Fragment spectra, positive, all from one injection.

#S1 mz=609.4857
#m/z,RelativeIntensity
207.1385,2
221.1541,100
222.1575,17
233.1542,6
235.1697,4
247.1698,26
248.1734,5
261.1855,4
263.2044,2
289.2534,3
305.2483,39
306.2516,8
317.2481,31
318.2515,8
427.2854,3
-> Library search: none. Formula candidates: C32H69N2O6S+, score 0.15. tR 29.2 min.

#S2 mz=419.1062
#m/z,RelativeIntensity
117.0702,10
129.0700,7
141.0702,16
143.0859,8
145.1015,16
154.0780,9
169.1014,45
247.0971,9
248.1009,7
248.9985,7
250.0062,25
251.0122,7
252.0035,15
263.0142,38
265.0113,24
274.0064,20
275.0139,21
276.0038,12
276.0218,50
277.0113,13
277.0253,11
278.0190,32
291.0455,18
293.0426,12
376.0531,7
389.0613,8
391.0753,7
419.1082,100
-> Reads as metal adduct ion. Estimated probability 0.63. tR 27.2 min.

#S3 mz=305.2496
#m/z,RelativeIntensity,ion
57.0698,7,C4H9+
58.9950,3,
71.0855,42,C5H11+
72.0891,3,
77.0056,100,C2H5OS+
78.0083,3,
79.0014,4,
85.1013,29,C6H13+
95.0164,4,
99.1171,3,
137.0603,2,
221.1541,10,
263.2046,18,C14H31O2S+ loss of C3H6
264.2080,3,
-> C17H37O2S+; most likely C17H36O2S as [M+H]+. No structure assigned. Estimated probability 0.71. tR 27.2 min.
Possible structures for C17H36O2S [M+H]+ (probability): CCCCCCCCCCCCS(=O)CCOC(C)C (in silico) (0.16); something else (0.84)

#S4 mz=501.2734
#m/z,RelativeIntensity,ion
197.0713,24,C12H9N2O+
209.0715,8,C13H9N2O+
221.1543,11,C14H21O2+
239.0818,15,C14H11N2O2+
320.1889,100,C21H24N2O+•
321.1927,23,
331.0714,6,C19H11N2O4+
332.0797,24,C19H12N2O4+•
333.0847,9,
334.0948,6,
346.0953,9,
347.1761,53,C22H23N2O2+
348.1817,23,
355.1085,5,
399.1711,8,C25H23N2O3+
402.1581,33,C24H22N2O4+•
403.1645,24,C24H23N2O4+ loss of C7H14
404.1698,9,
405.1809,9,C24H25N2O4+ loss of C7H12
416.1735,30,C25H24N2O4+•
417.1809,43,C25H25N2O4+ loss of C6H12
418.1841,11,
473.2809,15,C30H37N2O3+ loss of CO
474.2835,5,
483.2643,14,C31H35N2O3+ loss of H2O
484.2692,7,
485.2941,7,
501.2756,96,C31H37N2O4+ (precursor)
-> C31H37N2O4+; most likely C31H36N2O4 as [M+H]+. No structure assigned. Estimated probability 0.77. tR 28.9 min.

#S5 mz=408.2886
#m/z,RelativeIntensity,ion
77.0057,8,
106.0653,32,C7H8N+
132.0446,74,C8H6NO+
133.0482,8,
207.1382,34,C13H19O2+
209.0715,6,
212.1073,8,C14H14NO+
214.1593,6,C15H20N+
217.1589,16,C15H21O+
221.1541,7,C14H21O2+
226.0865,14,C14H12NO2+
231.1384,7,C15H19O2+
231.1750,6,C16H23O+
239.0935,6,
245.1537,7,C16H21O2+
287.2375,11,C20H31O+
296.2017,10,C20H26NO+
309.1730,17,C20H23NO2+•
310.1810,37,C20H24NO2+ loss of C7H14
311.1845,10,
315.2319,6,C21H31O2+ loss of C6H7N
321.2900,6,
323.1888,13,C21H25NO2+•
324.1966,30,C21H26NO2+ loss of C6H12
325.2000,7,
380.2950,27,C26H38NO+ loss of CO
381.2990,6,
408.2908,100,C27H38NO2+ (precursor)
-> Tentative composition C27H38NO2+. Estimated probability 0.82. tR 28.9 min.

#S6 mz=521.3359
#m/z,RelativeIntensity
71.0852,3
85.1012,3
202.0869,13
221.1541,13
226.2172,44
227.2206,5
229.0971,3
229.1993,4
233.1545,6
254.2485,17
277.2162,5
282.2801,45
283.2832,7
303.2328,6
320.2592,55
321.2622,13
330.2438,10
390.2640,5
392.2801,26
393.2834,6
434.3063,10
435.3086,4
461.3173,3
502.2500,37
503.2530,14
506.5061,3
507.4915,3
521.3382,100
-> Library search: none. Formula candidates: C32H45N2O4+, score 0.08. Small ions: 85.1012 C6H13+, 71.0852 C5H11+. tR 28.8 min.

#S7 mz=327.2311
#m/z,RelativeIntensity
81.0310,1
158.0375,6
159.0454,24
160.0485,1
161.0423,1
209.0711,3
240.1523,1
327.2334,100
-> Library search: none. Formula candidates: C22H31O2+, score 0.67. Top candidate: [M+H]+ of C22H30O2. tR 28.2 min.

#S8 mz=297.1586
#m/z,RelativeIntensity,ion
97.0284,2,
109.0647,2,
181.0760,5,C12H9N2+
209.0708,65,C13H9N2O+ loss of C5H12O
210.0742,10,
221.0709,2,
222.0787,76,C14H10N2O+•
223.0824,13,
223.1693,4,
225.1850,4,
237.1850,5,
239.2006,18,
240.2041,3,
251.2006,3,
253.2163,5,
265.1335,11,C17H17N2O+ loss of CH4O
266.1368,2,
295.2638,100,
-> C18H21N2O2+; most likely C18H20N2O2 as [M+H]+. No structure assigned. Estimated probability 0.92. tR 28.0 min.

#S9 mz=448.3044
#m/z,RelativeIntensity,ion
120.0446,9,C7H6NO+
132.0444,2,
138.0549,3,
230.1546,3,
242.1545,4,
282.1859,3,
300.1967,2,
352.2639,5,C24H34NO+ loss of C2H8O4
362.1747,2,
366.2800,4,
370.2743,5,C24H36NO2+ loss of C2H6O3
384.2904,3,
394.2750,13,C26H36NO2+ loss of 3 H2O
395.2774,4,
412.2853,100,C26H38NO3+ loss of 2 H2O
413.2887,29,
414.2919,5,
430.2959,4,C26H40NO4+ loss of H2O
446.2696,3,
-> C26H42NO5+; most likely C26H41NO5 as [M+H]+. No structure assigned. Estimated probability 0.84. tR 27.4 min.

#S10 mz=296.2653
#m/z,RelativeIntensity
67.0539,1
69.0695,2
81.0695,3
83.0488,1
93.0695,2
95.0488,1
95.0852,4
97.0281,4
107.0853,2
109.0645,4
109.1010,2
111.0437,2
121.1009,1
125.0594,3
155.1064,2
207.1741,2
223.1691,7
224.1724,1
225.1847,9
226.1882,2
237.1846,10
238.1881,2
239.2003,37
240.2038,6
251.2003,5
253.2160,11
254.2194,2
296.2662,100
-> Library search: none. Formula: undetermined. Small ions: 95.0852 C7H11+, 93.0695 C7H9+, 81.0695 C6H9+. tR 27.5 min.

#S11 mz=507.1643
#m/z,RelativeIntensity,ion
197.0712,100,C12H9N2O+
198.0746,14,
222.0793,2,
239.0456,27,C13H7N2O3+
240.0491,4,
251.0457,3,
251.1184,11,C16H15N2O+
252.1218,2,
293.0925,25,C17H13N2O3+
294.0959,5,
489.1566,24,C29H21N4O4+ loss of H2O
490.1598,8,
-> Tentative composition C29H23N4O5+. Estimated probability 0.51. tR 29.1 min.

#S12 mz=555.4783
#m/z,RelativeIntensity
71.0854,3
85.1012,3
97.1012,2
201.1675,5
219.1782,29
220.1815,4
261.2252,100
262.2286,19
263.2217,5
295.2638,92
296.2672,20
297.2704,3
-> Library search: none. Formula candidates: C34H67O3S+, score 0.85. Top candidate: [M+H]+ of C34H66O3S. Assuming C34H67O3S+: main product ions: 295.2638 C19H35O2+, 261.2252 C15H33OS+, 219.1782 C12H27OS+, 201.1675 C12H25S+. tR 27.7 min.

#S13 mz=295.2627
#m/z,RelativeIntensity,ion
67.0541,1,C5H7+
69.0697,1,C5H9+
81.0698,1,C6H9+
83.0855,1,
93.0699,1,C7H9+
95.0492,1,
95.0855,2,C7H11+
97.0284,2,C5H5O2+
107.0855,1,C8H11+
109.0648,2,C7H9O+
109.1013,1,C8H13+
111.0441,1,C6H7O2+
121.1012,1,
125.0598,1,C7H9O2+
155.1067,1,C9H15O2+
207.1746,1,C14H23O+ loss of C5H12O
223.1695,3,C14H23O2+ loss of C5H12
224.1730,1,
225.1851,4,C14H25O2+ loss of C5H10
226.1887,1,
237.1852,5,C15H25O2+ loss of C4H10
238.1888,1,
239.2007,16,C15H27O2+ loss of C4H8
240.2044,3,
251.2008,2,C16H27O2+ loss of C3H8
253.2165,5,C16H29O2+ loss of C3H6
254.2199,1,
295.2638,100,C19H35O2+ (precursor)
-> Tentative composition C19H35O2+. Estimated probability 0.76. tR 27.4 min.

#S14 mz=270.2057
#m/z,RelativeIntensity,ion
81.0699,3,
83.0855,8,C6H11+
98.0966,100,C6H12N+
99.0996,8,
100.1122,7,C6H14N+
138.1280,77,C9H16N+
139.1317,10,
152.1438,6,C10H18N+
180.0811,3,
180.1752,39,C12H22N+ loss of C3H6O3
181.0889,2,
181.1821,21,
182.1858,3,
196.1128,9,
209.0716,3,
222.0797,5,
228.2323,2,
237.1029,12,
268.2362,8,
-> C15H28NO3+; most likely C15H27NO3 as [M+H]+. No structure assigned. Estimated probability 0.77. tR 27.4 min.

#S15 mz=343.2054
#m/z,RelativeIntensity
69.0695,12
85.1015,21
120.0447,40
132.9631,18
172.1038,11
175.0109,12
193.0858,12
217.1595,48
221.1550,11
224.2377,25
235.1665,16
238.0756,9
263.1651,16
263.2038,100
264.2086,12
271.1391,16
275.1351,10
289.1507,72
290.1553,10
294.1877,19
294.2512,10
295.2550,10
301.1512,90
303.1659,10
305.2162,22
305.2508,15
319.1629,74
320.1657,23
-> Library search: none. Formula: undetermined. Small ions: 85.1015 C6H13+, 69.0695 C5H9+. tR 28.2 min.

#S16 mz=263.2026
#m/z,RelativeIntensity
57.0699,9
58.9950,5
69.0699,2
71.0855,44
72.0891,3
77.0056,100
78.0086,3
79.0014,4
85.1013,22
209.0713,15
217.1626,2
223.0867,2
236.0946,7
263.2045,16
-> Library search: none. Formula candidates: C14H31O2S+, score 0.11. Small ions: 85.1013 C6H13+, 71.0855 C5H11+, 57.0699 C4H9+. tR 28.1 min.

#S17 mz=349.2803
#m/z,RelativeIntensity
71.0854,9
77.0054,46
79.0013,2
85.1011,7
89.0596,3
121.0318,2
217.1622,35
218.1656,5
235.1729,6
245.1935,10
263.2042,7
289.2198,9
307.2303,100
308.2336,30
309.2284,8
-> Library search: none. Formula: undetermined. Small ions: 85.1011 C6H13+, 71.0854 C5H11+. tR 27.6 min.

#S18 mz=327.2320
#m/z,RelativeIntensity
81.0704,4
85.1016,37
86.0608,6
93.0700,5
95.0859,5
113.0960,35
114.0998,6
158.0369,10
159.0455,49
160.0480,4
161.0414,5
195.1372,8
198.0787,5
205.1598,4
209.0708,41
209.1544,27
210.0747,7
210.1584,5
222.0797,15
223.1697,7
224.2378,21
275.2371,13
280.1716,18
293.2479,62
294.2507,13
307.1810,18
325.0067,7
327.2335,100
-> Tentative composition C17H36NaO2S+. A better scan would help confirm this. tR 27.3 min.

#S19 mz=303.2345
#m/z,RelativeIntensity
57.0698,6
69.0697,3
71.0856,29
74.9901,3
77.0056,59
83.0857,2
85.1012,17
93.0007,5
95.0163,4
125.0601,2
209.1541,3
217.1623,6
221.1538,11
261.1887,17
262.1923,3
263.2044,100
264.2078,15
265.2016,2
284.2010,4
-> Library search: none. Formula candidates: C17H35O2S+, score 0.41. Precursor loses C3H6 to 261.1887. Small ions: 85.1012 C6H13+, 71.0856 C5H11+, 57.0698 C4H9+. tR 28.6 min.

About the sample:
Organism: Pseudomonas aurantiaca
MS platform: maXis
Preparation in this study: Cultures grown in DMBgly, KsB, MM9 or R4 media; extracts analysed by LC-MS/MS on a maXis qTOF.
Sample metadata: strain: PB-St2
Title: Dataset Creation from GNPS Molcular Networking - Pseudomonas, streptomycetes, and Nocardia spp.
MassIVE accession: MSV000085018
